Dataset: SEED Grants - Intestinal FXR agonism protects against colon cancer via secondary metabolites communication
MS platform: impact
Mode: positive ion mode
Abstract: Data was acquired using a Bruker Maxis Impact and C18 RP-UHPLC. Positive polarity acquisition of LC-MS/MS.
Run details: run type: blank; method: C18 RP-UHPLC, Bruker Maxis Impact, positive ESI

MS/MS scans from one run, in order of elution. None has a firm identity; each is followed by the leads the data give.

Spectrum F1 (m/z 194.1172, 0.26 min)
big peaks [>30%] at m/z 107.049 [C7H7O+ loss of C4H9NO], 135.044 [C8H7O2+ loss of C3H9N].
mid-size peaks [5-30%] at m/z 77.040, 90.056, 98.980, 108.082, 136.047, 176.980, 194.118 [precursor].
small peaks [<5%] at m/z 79.051, 100.990, 107.080, 110.060 [C6H8NO+ loss of C5H8O], 136.112, 167.028.
Call: Composition C11H16NO2+; not identified further. This scan alone may not settle the call.

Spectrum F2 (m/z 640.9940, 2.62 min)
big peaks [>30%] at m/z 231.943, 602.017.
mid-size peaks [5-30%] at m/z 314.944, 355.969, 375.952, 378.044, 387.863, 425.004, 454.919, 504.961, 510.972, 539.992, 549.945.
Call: Reads as inorganic or metal-containing ion.

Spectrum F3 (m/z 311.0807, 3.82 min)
big peaks [>30%] at m/z 108.044 [C6H6NO+], 156.076 [C6H10N3O2+ loss of C6H5NO2S].
mid-size peaks [5-30%] at m/z 92.049 [C6H6N+], 141.053, 154.060 [C6H8N3O2+ loss of C6H7NO2S], 155.068, 156.011 [C6H6NO2S+ loss of C6H9N3O2], 157.080, 173.058 [C9H7N3O+•], 218.023 [C6H8N3O4S+ loss of C6H7N], 230.080, 245.103 [C12H13N4O2+ loss of H2O2S], 311.081 [precursor].
small peaks [<5%] at m/z 109.046, 127.050, 157.013, 157.048, 246.107.
Call: [M+H]+ of C12H14N4O4S, probably Sulfadimethoxine, COc1cc(NS(=O)(=O)c2ccc(N)cc2)nc(OC)n1. Class: Benzene and substituted derivatives.
Ranked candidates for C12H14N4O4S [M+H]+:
Sulfadimethoxine, COc1cc(NS(=O)(=O)c2ccc(N)cc2)nc(OC)n1: 79%
sulphamoprine, COc1cc(OC)nc(NS(=O)(=O)c2ccc(N)cc2)n1: 9%
Sulfadoxine, COc1ncnc(NS(=O)(=O)c2ccc(N)cc2)c1OC: 5%
not listed: 7%

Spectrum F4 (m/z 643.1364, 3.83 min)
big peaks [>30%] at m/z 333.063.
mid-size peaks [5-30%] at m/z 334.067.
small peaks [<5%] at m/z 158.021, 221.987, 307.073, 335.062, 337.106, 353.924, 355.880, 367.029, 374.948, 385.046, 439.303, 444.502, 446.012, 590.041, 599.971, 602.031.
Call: Tentative composition C24H28N8NaO8S2+.

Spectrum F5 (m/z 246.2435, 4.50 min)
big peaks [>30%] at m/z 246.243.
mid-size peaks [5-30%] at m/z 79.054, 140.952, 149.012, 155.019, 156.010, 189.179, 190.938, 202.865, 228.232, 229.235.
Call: Composition C14H32NO2+; not identified further. This scan alone may not settle the call.

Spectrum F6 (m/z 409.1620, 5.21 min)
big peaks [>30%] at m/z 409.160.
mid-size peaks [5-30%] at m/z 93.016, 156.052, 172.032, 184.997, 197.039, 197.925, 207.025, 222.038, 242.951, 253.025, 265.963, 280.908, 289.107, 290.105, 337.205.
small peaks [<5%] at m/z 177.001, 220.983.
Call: Tentative composition C22H26NaO6+.

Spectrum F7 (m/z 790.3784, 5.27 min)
big peaks [>30%] at m/z 105.070 [C8H9+], 121.065 [C8H9O+], 267.121 [C14H19O5+], 387.181 [C22H27O6+], 388.181, 409.162 [C24H25O6+].
mid-size peaks [5-30%] at m/z 106.073, 129.054 [C6H9O3+], 147.064, 268.128, 389.190 [C29H25O+].
small peaks [<5%] at m/z 86.094, 103.038, 103.054, 120.081, 122.066, 281.108, 410.163.
Call: Tentatively Cc1ccc(C2OC3COC(c4ccc(C)cc4)OC3C(C(O)CO)O2)cc1 (C22H26O6, [2M+NH4]+). This ion alone may not settle the call.

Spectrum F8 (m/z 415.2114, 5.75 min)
big peaks [>30%] at m/z 119.086 [C9H11+].
mid-size peaks [5-30%] at m/z 107.085 [C8H11+], 108.087, 117.072, 120.093, 135.080 [C9H11O+], 341.263, 359.243.
small peaks [<5%] at m/z 133.070, 146.017, 161.018, 200.979, 206.971, 209.048, 219.937, 299.925, 316.313, 318.935.
Call: C24H31O6+; most likely C24H30O6 as [M+H]+. No structure assigned.

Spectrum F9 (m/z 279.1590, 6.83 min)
big peaks [>30%] at m/z 149.022 [C8H5O3+ loss of C8H18O].
mid-size peaks [5-30%] at m/z 121.029 [C7H5O2+ loss of C9H18O2], 150.026, 167.033 [C8H7O4+ loss of C8H16].
small peaks [<5%] at m/z 80.022, 104.906, 122.031, 145.020, 149.080, 168.042, 192.092, 202.880, 205.107, 208.896, 210.927, 219.060, 246.905.
Call: C16H23O4+; most likely C16H22O4 as [M+H]+. No structure assigned. Class: Benzene and substituted derivatives. This scan alone may not settle the call.
Ranked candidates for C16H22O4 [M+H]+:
Diisobutyl phthalate, CC(C)COC(=O)c1ccccc1C(=O)OCC(C)C: 10%
Octyl hydrogen phthalate, CCCCCCCCOC(=O)c1ccccc1C(=O)O: 7%
Dibutyl phthalate, CCCCOC(=O)c1ccccc1C(=O)OCCCC: 4%
not listed: 79%

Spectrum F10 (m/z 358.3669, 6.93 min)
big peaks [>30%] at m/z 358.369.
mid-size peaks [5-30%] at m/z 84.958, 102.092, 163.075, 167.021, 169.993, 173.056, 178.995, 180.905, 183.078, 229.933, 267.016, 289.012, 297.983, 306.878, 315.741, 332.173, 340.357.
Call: Tentative composition C22H48NO2+.

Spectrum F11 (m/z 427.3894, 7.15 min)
big peaks [>30%] at m/z 324.327 [C21H42NO+ loss of C4H9NO2].
mid-size peaks [5-30%] at m/z 311.289, 325.329.
small peaks [<5%] at m/z 157.899, 184.100, 186.899, 228.837, 240.843, 310.307, 327.389, 338.811, 342.722, 356.781, 383.773, 392.726, 425.681.
Call: [M+H]+ of C25H50N2O3; a weak lead is carboxymethyl-dimethyl-[3-(octadecanoylamino)propyl]azanium, CCCCCCCCCCCCCCCCCC(=O)NCCC[N+](C)(C)CC(=O)[O-] or something close to it. This scan alone may not settle the call.
Ranked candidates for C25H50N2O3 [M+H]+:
carboxymethyl-dimethyl-[3-(octadecanoylamino)propyl]azanium, CCCCCCCCCCCCCCCCCC(=O)NCCC[N+](C)(C)CC(=O)[O-]: 55%
CC(C)CCCCCCCCCCCCCCC(=O)NCCC[N+](C)(C)CC(=O)[O-]: 4%
not listed: 41%

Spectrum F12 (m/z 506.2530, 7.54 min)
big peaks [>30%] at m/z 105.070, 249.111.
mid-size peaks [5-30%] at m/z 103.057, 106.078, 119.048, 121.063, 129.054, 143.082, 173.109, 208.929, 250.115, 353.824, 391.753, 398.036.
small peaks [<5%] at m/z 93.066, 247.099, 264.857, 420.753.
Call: Low-mass fragments fit 105.070 C8H9+. Formula candidates: C22H40N3O8S+, score 0.11.

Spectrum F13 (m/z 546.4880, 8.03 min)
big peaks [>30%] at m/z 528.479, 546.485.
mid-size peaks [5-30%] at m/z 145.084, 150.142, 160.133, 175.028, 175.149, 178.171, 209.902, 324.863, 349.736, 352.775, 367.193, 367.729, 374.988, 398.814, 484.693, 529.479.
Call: Tentative composition C35H64NO3+.

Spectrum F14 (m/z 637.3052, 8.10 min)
big peaks [>30%] at m/z 337.025, 393.087 [C15H23O8P2+], 525.182 [C25H35O8P2+ loss of C8H16], 581.242 [C29H43O8P2+ loss of C4H8], 582.247.
mid-size peaks [5-30%] at m/z 147.116 [C11H15+], 227.048, 239.044 [C4H17O7P2+], 295.108, 338.024, 355.031, 394.085, 469.115 [C21H27O8P2+ loss of C12H24], 526.182, 637.305 [precursor].
small peaks [<5%] at m/z 351.195, 395.087, 449.148.
Call: Tentative composition C33H51O8P2+.
Ranked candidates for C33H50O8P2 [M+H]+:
CC(C)(C)c1ccc(OP2(=O)OCC3(CO2)COP(=O)(Oc2ccc(C(C)(C)C)cc2C(C)(C)C)OC3)c(C(C)(C)C)c1: 47%
not listed: 53%

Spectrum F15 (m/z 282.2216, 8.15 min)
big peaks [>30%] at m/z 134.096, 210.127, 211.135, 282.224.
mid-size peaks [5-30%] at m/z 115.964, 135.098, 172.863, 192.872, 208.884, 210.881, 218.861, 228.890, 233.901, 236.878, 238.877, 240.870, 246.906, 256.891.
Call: Low-mass fragments fit 134.096 C9H12N+. Formula candidates: C20H28N+, score 0.19.

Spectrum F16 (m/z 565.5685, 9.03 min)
big peaks [>30%] at m/z 282.278 [C18H36NO+], 310.311 [C20H40NO+].
mid-size peaks [5-30%] at m/z 190.908, 226.069, 226.157, 247.074, 265.028, 281.299, 283.280, 284.283, 299.305 [C18H39N2O+], 300.309, 309.326 [C20H41N2+], 311.317, 315.960, 327.336 [C20H43N2O+], 328.347, 337.822.
Call: Likely N-[2-(hexadecanoylamino)ethyl]octadecanamide, CCCCCCCCCCCCCCCCCC(=O)NCCNC(=O)CCCCCCCCCCCCCCC or a close isomer (C36H72N2O2, [M+H]+).
Ranked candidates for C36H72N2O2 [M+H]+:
N-[2-(hexadecanoylamino)ethyl]octadecanamide, CCCCCCCCCCCCCCCCCC(=O)NCCNC(=O)CCCCCCCCCCCCCCC: 71%
not listed: 29%

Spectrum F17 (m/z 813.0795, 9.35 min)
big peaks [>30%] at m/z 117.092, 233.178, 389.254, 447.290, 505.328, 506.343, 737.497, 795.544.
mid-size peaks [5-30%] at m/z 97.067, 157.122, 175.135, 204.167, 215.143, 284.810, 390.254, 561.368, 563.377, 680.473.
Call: Low-mass fragments fit 157.122 C9H17O2+, 117.092 C6H13O2+.

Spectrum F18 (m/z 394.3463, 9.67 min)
big peaks [>30%] at m/z 394.347 [precursor].
mid-size peaks [5-30%] at m/z 134.097 [C9H12N+], 322.253 [C23H32N+ loss of C5H12], 323.259.
small peaks [<5%] at m/z 133.098, 134.131, 134.165, 135.099, 250.162, 251.167, 277.120, 324.260, 350.378, 355.250.
Call: Tentatively DODPA, CC(C)(C)CC(C)(C)c1ccc(Nc2ccc(C(C)(C)CC(C)(C)C)cc2)cc1 (C28H43N, [M+H]+). Class: Benzene and substituted derivatives.
Ranked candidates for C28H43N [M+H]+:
DODPA, CC(C)(C)CC(C)(C)c1ccc(Nc2ccc(C(C)(C)CC(C)(C)C)cc2)cc1: 68%
CCCCCC(C)(C)c1ccc(Nc2ccc(C(C)(C)CCCCC)cc2)cc1: 12%
CCC(C)(C)C(C)(C)c1ccc(Nc2ccc(C(C)(C)C(C)(C)CC)cc2)cc1: 4%
not listed: 16%

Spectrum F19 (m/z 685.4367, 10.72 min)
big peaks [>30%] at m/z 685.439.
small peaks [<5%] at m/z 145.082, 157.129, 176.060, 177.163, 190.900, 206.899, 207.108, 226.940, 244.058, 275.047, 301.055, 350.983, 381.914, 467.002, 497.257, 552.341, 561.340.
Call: Tentative composition C42H63NaO4P+. This scan alone may not settle the call.

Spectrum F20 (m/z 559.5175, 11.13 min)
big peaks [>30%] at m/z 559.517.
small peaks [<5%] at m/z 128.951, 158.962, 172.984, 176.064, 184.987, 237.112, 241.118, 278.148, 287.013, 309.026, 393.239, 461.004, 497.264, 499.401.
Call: Tentative composition C34H68N2NaO2+. This ion alone may not settle the call.

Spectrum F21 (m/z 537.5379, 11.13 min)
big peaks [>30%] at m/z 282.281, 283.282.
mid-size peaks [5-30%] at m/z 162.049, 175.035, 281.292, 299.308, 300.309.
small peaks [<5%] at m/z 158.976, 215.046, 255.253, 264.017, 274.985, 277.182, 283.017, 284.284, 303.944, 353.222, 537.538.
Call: Tentative composition C34H69N2O2+. This scan alone may not settle the call.

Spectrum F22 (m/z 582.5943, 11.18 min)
big peaks [>30%] at m/z 282.280 [C18H36NO+], 299.306 [C18H39N2O+].
mid-size peaks [5-30%] at m/z 281.295 [C18H37N2+], 283.283, 284.287, 537.536 [C34H69N2O2+ loss of C2H7N], 538.552.
small peaks [<5%] at m/z 129.984, 176.069, 207.020, 231.066, 242.981, 287.110, 300.311, 301.314, 310.310, 438.146, 521.104.
Call: [M+NH4]+ of C36H72N2O2; a weak lead is N-[2-(hexadecanoylamino)ethyl]octadecanamide, CCCCCCCCCCCCCCCCCC(=O)NCCNC(=O)CCCCCCCCCCCCCCC or something close to it.
Ranked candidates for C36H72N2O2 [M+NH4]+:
N-[2-(hexadecanoylamino)ethyl]octadecanamide, CCCCCCCCCCCCCCCCCC(=O)NCCNC(=O)CCCCCCCCCCCCCCC: 70%
not listed: 30%

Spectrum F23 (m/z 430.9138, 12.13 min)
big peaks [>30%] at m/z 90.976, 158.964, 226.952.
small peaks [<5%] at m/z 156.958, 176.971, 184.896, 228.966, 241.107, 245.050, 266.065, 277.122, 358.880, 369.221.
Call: Reads as inorganic or metal-containing ion.

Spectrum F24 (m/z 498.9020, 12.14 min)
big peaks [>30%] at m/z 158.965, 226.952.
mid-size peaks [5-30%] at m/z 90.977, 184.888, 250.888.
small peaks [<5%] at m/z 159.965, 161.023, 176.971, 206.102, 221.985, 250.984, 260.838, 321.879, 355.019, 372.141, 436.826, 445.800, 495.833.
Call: Likely salt cluster ion: C7H3O10F6Na6+.

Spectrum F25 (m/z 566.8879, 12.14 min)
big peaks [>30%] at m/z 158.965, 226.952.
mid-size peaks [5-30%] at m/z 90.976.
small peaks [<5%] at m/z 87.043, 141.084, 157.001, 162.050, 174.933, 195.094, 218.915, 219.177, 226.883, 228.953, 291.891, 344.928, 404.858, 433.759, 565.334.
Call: Reads as inorganic or metal-containing ion.
